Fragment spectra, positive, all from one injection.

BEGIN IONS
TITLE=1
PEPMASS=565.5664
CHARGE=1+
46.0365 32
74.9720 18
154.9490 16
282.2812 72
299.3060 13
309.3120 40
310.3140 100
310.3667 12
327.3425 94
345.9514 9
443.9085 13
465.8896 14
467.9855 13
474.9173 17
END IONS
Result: Best ion formula, uncertain: C36H73N2O2+. Much of the strong signal is not assigned to this ion. Observed at 414 s.

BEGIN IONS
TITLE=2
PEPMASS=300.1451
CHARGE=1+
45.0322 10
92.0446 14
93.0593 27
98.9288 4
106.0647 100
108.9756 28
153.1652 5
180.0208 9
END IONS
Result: Small ions: 106.0647 C7H8N+. Formula: undetermined. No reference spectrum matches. Observed at 419 s.

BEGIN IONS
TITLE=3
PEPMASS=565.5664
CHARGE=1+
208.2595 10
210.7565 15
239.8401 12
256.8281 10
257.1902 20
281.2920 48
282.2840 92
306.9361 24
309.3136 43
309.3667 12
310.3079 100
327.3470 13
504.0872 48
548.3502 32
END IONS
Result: Best ion formula, uncertain: C36H73N2O2+. Much of the strong signal is not assigned to this ion. Observed at 431 s.

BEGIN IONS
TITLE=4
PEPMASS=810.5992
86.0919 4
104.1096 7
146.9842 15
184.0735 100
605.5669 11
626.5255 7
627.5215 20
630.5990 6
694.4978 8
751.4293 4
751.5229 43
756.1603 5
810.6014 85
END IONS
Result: Likely the lipid PC 38:4 (C46H84NO8P, [M+H]+). Observed at 363 s.
Peaks:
810.6014 precursor
751.5229 C43H76O8P+ (loss of C3H9N)
694.4978 C43H69NO4P+
605.5669 C43H73O+
184.0735 C5H15NO4P+
146.9842 C4H4O4P+

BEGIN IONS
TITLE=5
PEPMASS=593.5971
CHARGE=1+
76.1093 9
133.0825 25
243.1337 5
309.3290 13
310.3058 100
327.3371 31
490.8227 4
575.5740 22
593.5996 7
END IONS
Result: C38H77N2O2+; most likely C38H76N2O2 as [M+H]+. No structure assigned. Much of the strong signal is not assigned to this ion. Observed at 463 s.

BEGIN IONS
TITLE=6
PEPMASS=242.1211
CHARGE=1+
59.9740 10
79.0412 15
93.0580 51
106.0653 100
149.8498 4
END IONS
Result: C12H20NO2S+; most likely C12H19NO2S as [M+H]+. No structure assigned. This scan alone may not settle the call. Observed at 448 s.
Peaks:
106.0653 C7H8N+
93.0580 C6H7N+•
79.0412 C5H5N+•

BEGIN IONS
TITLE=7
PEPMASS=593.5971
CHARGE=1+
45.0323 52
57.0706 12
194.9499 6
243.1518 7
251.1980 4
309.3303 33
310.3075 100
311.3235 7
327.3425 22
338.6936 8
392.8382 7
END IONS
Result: C38H77N2O2+; most likely C38H76N2O2 as [M+H]+. No structure assigned. Observed at 454 s.

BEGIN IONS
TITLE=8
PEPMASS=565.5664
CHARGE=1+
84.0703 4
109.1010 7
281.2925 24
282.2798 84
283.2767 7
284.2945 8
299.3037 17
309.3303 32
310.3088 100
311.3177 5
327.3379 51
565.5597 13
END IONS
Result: [M+H]+ of C36H72N2O2; a weak lead is N-[2-(hexadecanoylamino)ethyl]octadecanamide, CCCCCCCCCCCCCCCCCC(=O)NCCNC(=O)CCCCCCCCCCCCCCC or something close to it. Class: Fatty Acyls. Observed at 387 s.
Chance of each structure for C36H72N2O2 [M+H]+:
N-[2-(hexadecanoylamino)ethyl]octadecanamide, CCCCCCCCCCCCCCCCCC(=O)NCCNC(=O)CCCCCCCCCCCCCCC (42%)
none of these (58%)
Peaks:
565.5597 precursor
327.3379 C20H43N2O+
310.3088 C20H40NO+
299.3037 C18H39N2O+
284.2945 C18H38NO+
282.2798 C18H36NO+
109.1010 C8H13+

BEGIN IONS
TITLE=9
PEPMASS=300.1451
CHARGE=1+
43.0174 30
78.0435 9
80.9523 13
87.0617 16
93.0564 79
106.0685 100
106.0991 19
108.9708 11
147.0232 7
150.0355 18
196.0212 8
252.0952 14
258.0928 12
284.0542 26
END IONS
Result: Small ions: 43.0174 C2H3O+. Formula: undetermined. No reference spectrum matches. Observed at 453 s.

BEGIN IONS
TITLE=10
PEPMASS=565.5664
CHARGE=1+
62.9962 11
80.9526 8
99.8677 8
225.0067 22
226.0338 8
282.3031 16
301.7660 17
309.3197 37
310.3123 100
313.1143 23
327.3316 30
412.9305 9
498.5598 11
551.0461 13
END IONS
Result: C36H73N2O2+; most likely C36H72N2O2 as [M+H]+. No structure assigned. Much of the strong signal is not assigned to this ion. Observed at 438 s.

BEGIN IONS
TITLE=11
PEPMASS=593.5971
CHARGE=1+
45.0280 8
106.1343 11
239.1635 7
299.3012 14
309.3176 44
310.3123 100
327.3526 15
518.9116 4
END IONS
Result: Best ion formula, uncertain: C38H77N2O2+. Observed at 437 s.

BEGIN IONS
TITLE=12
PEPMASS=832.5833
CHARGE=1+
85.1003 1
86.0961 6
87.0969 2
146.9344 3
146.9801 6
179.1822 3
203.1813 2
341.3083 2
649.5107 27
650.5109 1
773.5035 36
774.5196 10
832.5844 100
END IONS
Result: Best ion formula, uncertain: C46H84NNaO8P+. This scan alone may not settle the call. Observed at 329 s.
Peaks:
832.5844 precursor
774.5196 C43H76NaO8P+•
86.0961 C5H12N+
85.1003 C6H13+

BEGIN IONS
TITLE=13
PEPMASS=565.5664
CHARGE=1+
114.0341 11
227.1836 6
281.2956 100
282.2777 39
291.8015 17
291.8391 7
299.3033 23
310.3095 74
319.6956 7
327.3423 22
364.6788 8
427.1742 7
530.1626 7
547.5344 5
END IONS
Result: C36H73N2O2+; most likely C36H72N2O2 as [M+H]+. No structure assigned. Observed at 421 s.
Chance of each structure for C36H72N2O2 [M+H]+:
N-[2-(hexadecanoylamino)ethyl]octadecanamide, CCCCCCCCCCCCCCCCCC(=O)NCCNC(=O)CCCCCCCCCCCCCCC (38%)
N-[4-(hexadecanoylamino)butyl]hexadecanamide, CCCCCCCCCCCCCCCC(=O)NCCCCNC(=O)CCCCCCCCCCCCCCC (16%)
none of these (46%)
Peaks:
310.3095 C20H40NO+
282.2777 C18H36NO+
281.2956 C18H37N2+

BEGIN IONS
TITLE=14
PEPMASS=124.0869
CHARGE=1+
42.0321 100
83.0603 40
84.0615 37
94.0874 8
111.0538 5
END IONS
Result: Ion formula C6H10N3+; adduct and structure open. This scan alone may not settle the call. Much of the strong signal is not assigned to this ion. Observed at 387 s.

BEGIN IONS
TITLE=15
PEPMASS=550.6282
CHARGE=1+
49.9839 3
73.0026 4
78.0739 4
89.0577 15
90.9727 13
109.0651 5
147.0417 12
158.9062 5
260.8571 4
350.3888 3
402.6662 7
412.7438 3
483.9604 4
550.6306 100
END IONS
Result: Best ion formula, uncertain: C38H80N+. Observed at 424 s.

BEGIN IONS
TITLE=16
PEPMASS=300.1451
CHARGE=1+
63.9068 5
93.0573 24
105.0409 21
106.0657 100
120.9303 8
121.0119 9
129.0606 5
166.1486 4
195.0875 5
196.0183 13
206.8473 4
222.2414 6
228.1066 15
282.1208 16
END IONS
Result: Small ions: 106.0657 C7H8N+. Formula: undetermined. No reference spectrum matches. Observed at 378 s.

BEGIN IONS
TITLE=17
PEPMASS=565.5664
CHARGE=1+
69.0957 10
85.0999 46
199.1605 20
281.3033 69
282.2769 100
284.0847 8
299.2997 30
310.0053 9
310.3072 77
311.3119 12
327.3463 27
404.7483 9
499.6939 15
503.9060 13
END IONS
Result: Best ion formula, uncertain: C36H73N2O2+. Much of the strong signal is not assigned to this ion. Observed at 396 s.

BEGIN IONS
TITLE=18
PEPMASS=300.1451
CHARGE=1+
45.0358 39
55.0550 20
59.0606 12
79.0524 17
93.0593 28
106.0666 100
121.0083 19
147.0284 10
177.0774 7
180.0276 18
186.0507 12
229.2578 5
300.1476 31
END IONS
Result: Small ions: 59.0606 C2H7N2+, 55.0550 C4H7+. Formula: undetermined. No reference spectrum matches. Observed at 429 s.

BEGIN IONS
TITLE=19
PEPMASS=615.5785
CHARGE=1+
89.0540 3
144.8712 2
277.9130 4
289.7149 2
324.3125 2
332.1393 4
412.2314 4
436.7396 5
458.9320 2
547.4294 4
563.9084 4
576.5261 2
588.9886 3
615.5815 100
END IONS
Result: Best ion formula, uncertain: C38H76N2NaO2+. Another ion of the same compound would help confirm this. Observed at 454 s.

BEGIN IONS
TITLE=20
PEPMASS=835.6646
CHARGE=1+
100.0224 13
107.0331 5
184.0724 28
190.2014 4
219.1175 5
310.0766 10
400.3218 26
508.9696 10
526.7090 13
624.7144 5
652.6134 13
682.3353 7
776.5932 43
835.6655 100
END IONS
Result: Best ion formula, uncertain: C47H93N2NaO6P+. Class: Sphingolipids. Observed at 406 s.
Peaks:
835.6655 precursor
776.5932 C44H84NNaO6P+ (loss of C3H9N)
400.3218 C26H42NO2+
219.1175 C17H15+

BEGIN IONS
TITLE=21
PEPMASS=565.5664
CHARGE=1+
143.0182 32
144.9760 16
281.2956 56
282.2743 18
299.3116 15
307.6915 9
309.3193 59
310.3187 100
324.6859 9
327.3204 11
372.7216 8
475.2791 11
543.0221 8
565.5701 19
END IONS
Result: Best ion formula, uncertain: C36H73N2O2+. This scan alone may not settle the call. Much of the strong signal is not assigned to this ion. Observed at 455 s.

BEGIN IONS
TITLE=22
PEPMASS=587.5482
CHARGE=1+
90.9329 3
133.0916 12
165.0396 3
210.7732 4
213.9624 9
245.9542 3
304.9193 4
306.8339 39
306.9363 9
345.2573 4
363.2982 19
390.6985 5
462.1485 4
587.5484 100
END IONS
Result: Likely inorganic or metal-containing ion. Observed at 455 s.

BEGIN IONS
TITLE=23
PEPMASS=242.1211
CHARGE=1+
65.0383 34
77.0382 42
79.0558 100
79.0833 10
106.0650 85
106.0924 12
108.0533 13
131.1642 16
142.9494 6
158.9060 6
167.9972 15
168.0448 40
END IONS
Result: Ion formula C12H20NO2S+; adduct and structure open. This scan alone may not settle the call. Much of the strong signal is not assigned to this ion. Observed at 458 s.

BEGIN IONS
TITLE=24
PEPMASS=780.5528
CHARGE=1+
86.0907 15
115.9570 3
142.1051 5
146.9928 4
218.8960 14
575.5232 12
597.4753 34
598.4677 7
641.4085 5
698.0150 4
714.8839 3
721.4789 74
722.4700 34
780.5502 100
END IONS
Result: A weak lead: PC 34:2, C42H80NO8P, [M+Na]+. Observed at 313 s.
Peaks:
780.5502 precursor
722.4700 C38H70NNaO8P+ (loss of C4H10)
721.4789 C39H71NaO8P+ (loss of C3H9N)

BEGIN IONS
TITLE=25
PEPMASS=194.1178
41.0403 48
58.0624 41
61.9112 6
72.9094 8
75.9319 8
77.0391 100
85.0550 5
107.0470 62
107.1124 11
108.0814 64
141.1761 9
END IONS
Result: Small ions: 108.0814 C7H10N+, 77.0391 C6H5+. Formula: undetermined. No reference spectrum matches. Observed at 446 s.

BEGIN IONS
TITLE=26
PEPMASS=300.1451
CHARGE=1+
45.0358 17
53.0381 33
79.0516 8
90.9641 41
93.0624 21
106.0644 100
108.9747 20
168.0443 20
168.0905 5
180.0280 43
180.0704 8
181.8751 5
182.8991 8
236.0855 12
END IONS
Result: Small ions: 106.0644 C7H8N+, 53.0381 C4H5+. Formula: undetermined. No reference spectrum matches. Observed at 403 s.

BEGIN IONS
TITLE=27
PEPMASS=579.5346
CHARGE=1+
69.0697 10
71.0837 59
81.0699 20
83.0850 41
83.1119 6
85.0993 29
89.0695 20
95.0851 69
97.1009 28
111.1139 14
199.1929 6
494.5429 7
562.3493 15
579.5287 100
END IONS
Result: Small ions: 97.1009 C7H13+, 95.0851 C7H11+, 83.0850 C6H11+, 81.0699 C6H9+, 69.0697 C5H9+. Formula: undetermined. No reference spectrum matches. Observed at 339 s.

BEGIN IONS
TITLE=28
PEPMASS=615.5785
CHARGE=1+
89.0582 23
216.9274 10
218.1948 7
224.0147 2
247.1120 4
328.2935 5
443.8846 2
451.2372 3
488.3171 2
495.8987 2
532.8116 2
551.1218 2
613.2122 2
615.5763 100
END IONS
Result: Best ion formula, uncertain: C38H76N2NaO2+. Another ion of the same compound would help confirm this. Observed at 436 s.

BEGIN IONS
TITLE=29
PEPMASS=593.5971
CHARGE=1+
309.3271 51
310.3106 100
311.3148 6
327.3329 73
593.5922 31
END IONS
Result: Best ion formula, uncertain: C38H77N2O2+. This scan alone may not settle the call. Observed at 429 s.
Chance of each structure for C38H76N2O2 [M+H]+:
CCCCCCCCCCCCCCCCCC(=O)NCCNC(=O)CCCCCCCCCCCCCCCCC (24%)
CC(C)CCCCCCCCCCCCCCC(=O)NCCNC(=O)CCCCCCCCCCCCCCC(C)C (8%)
none of these (68%)
Peaks:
593.5922 precursor
310.3106 C20H40NO+
309.3271 C20H41N2+

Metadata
Species: Mus musculus
Preparation in this study: Plasma lipidomics by CSH column LC-QTOF (Agilent 6530B), positive mode, MS/MS of pooled samples.
Material: plasma
Health: non-diabetic
Method: CSH lipidomics, positive mode, MS/MS, Agilent 6530B QTOF
Strain: NOD
Project: Metabolomics Workbench ST000075 - GNPS - Combined Metabolomics and Lipidomics of Type 1 Diabetes (QTOF)
